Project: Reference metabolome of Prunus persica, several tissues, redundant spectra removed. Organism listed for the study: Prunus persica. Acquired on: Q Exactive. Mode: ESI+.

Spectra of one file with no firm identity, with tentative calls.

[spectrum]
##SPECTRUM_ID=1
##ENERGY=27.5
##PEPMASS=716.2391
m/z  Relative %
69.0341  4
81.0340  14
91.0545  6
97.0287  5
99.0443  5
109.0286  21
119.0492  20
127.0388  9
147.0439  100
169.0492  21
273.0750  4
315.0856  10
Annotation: Likely formula C31H38O18 ([M+NH4]+, ion C31H42NO18+). Likely class: Carboxylic acids and derivatives. (p = 0.97).
Possible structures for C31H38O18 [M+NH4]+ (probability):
0.05 CC(=O)OCC1OC(OC2(COC(C)=O)OC(COC(=O)C=Cc3ccc(O)cc3)C(OC(C)=O)C2O)C(O)C(OC(C)=O)C1OC(C)=O
0.05 CC(=O)OCC1OC(OC2(COC(C)=O)OC(COC(C)=O)C(OC(C)=O)C2OC(=O)C=Cc2ccc(O)cc2)C(OC(C)=O)C(O)C1O
0.04 CC(=O)OCC1OC(OC2(COC(C)=O)OC(COC(C)=O)C(O)C2OC(=O)C=Cc2ccc(O)cc2)C(OC(C)=O)C(OC(C)=O)C1O
0.86 other
Annotated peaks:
69.0341 = C4H5O+
81.0340 = C5H5O+
91.0545 = C7H7+
97.0287 = C5H5O2+
99.0443 = C5H7O2+
109.0286 = C6H5O2+
119.0492 = C8H7O+
127.0388 = C6H7O3+
147.0439 = C9H7O2+
169.0492 = C8H9O4+
315.0856 = C17H15O6+

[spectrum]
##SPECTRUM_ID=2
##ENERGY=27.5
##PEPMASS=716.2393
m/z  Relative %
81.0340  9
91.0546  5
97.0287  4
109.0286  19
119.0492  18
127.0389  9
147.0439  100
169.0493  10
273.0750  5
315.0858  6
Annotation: Likely formula C31H38O18 ([M+NH4]+, ion C31H42NO18+). Likely class: Carboxylic acids and derivatives. (p = 0.99).
Possible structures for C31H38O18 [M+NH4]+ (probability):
0.05 CC(=O)OCC1OC(OC2(COC(C)=O)OC(COC(=O)C=Cc3ccc(O)cc3)C(OC(C)=O)C2O)C(O)C(OC(C)=O)C1OC(C)=O
0.05 CC(=O)OCC1OC(OC2(COC(C)=O)OC(COC(C)=O)C(OC(C)=O)C2OC(=O)C=Cc2ccc(O)cc2)C(OC(C)=O)C(O)C1O
0.04 CC(=O)OCC1OC(OC2(COC(C)=O)OC(COC(C)=O)C(O)C2OC(=O)C=Cc2ccc(O)cc2)C(OC(C)=O)C(OC(C)=O)C1O
0.86 other
Annotated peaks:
81.0340 = C5H5O+
91.0546 = C7H7+
97.0287 = C5H5O2+
109.0286 = C6H5O2+
119.0492 = C8H7O+
127.0389 = C6H7O3+
147.0439 = C9H7O2+
169.0493 = C8H9O4+
273.0750 = C15H13O5+
315.0858 = C17H15O6+

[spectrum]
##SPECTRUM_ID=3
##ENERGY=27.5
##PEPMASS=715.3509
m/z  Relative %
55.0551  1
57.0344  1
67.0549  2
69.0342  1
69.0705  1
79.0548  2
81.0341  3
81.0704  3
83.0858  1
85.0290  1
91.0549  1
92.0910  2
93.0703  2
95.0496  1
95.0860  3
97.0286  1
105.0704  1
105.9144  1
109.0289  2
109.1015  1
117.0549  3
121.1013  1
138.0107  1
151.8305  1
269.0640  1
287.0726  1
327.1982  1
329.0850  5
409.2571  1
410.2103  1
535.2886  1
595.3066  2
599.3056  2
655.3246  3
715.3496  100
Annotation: Mass differences fit C6H12O6 to 535.2886. By mass alone: 121.1013 C9H13+, 117.0549 C5H9O3+, 109.1015 C8H13+, 109.0289 C6H5O2+, 105.0704 C8H9+, 97.0286 C5H5O2+, 95.0860 C7H11+, 95.0496 C6H7O+, 93.0703 C7H9+, 91.0549 C7H7+, 85.0290 C4H5O2+, 83.0858 C6H11+, 81.0704 C6H9+, 81.0341 C5H5O+, 79.0548 C6H7+, 69.0705 C5H9+, 67.0549 C5H7+.
